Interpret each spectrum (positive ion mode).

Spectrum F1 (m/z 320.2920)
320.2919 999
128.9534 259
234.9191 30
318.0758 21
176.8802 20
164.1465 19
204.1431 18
Best ion formula, uncertain: C19H39NNaO+. This ion alone may not settle the call. Eluted at 2090 s.

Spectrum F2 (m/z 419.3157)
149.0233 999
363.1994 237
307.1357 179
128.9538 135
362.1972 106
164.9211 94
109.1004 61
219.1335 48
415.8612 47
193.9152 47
Best ion formula, uncertain: C26H43O4+. Class: Benzene and substituted derivatives. Eluted at 2214 s.
Peak formulas, by exact mass: 149.0233 C8H5O3+; 109.1004 C8H13+

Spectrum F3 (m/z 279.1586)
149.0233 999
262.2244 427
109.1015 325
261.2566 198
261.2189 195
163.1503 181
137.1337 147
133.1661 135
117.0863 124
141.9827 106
C16H23O4+; most likely C16H22O4 as [M+H]+. No structure assigned. Eluted at 2213 s.

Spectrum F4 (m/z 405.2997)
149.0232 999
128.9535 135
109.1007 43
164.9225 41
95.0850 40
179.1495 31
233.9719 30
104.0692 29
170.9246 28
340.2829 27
Ranked ion formulas (unconfirmed): C25H41O4+ (37% of fragment height). Eluted at 2133 s.

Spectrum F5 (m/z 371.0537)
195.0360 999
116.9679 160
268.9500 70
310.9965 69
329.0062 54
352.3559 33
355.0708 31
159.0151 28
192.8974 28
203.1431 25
Reads as metal adduct ion. This scan alone may not settle the call. Eluted at 2194 s.

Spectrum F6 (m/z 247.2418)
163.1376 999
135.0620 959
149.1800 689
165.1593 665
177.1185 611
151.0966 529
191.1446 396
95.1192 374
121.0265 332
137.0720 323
Composition C18H31+; not identified further. This scan alone may not settle the call. Some main peaks are unassigned, so the spectrum may be mixed. Eluted at 2115 s.

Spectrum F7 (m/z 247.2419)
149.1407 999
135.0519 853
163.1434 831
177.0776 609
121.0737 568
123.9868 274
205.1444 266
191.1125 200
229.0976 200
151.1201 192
Composition C18H31+; not identified further. This scan alone may not settle the call. Some main peaks are unassigned, so the spectrum may be mixed. Eluted at 2053 s.

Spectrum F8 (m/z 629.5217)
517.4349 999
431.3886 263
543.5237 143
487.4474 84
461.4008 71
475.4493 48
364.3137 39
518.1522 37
Neutral losses: C3H2O3 to 543.5237. Ranked ion formulas (unconfirmed): C39H69N2O4+ (71% of fragment height). Eluted at 2113 s.

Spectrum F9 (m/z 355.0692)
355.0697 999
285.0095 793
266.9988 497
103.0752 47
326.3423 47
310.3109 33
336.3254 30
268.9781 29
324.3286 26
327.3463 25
Reads as siloxane background ion. Eluted at 2054 s.

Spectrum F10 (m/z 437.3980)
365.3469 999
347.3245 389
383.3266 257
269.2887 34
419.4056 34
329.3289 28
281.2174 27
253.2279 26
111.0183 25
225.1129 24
Best ion formula, uncertain: C28H53O3+. This scan alone may not settle the call. Some main peaks are unassigned, so the spectrum may be mixed. Eluted at 2181 s.

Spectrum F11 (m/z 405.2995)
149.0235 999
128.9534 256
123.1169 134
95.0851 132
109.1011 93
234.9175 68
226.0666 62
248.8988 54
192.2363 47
Best ion formula, uncertain: C25H41O4+. Class: Benzene and substituted derivatives. Eluted at 2196 s.
Peak formulas, by exact mass: 149.0235 C8H5O3+; 123.1169 C9H15+; 109.1011 C8H13+; 95.0851 C7H11+

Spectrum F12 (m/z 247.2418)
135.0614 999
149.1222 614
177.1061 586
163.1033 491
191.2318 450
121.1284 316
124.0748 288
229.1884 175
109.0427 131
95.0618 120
Composition C18H31+; not identified further. This scan alone may not settle the call. Some main peaks are unassigned, so the spectrum may be mixed. Eluted at 2178 s.

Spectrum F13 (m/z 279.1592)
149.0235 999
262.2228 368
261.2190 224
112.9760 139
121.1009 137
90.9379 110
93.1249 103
C16H23O4+; most likely C16H22O4 as [M+H]+. No structure assigned. Class: Benzene and substituted derivatives. Eluted at 2149 s.
Structure candidates for C16H22O4 [M+H]+, most likely first: 0.30 Dibutyl phthalate, CCCCOC(=O)c1ccccc1C(=O)OCCCC; 0.70 other
Peak formulas, by exact mass: 149.0235 C8H5O3+; 121.1009 C9H13+

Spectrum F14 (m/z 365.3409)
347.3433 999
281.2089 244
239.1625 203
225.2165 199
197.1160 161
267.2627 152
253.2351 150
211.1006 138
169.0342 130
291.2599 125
Composition C24H45O2+; not identified further. This scan alone may not settle the call. Some main peaks are unassigned, so the spectrum may be mixed. Eluted at 2204 s.

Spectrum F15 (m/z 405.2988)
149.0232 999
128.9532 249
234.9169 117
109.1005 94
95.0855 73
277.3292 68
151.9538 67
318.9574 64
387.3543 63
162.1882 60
Best ion formula, uncertain: C25H41O4+. This scan alone may not settle the call. Eluted at 2062 s.
Peak formulas, by exact mass: 149.0232 C8H5O3+; 109.1005 C8H13+; 95.0855 C7H11+

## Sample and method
Organism or sample type: Homo sapiens
Acquired on: LTQ Orbitrap Velos
Preparation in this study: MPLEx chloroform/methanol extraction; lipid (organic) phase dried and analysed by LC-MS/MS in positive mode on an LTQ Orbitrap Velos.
Sample metadata: treatment: mock infection; material: Calu-3 2B4 cells; method: lipidomics, positive mode; time: 24 hours
Title: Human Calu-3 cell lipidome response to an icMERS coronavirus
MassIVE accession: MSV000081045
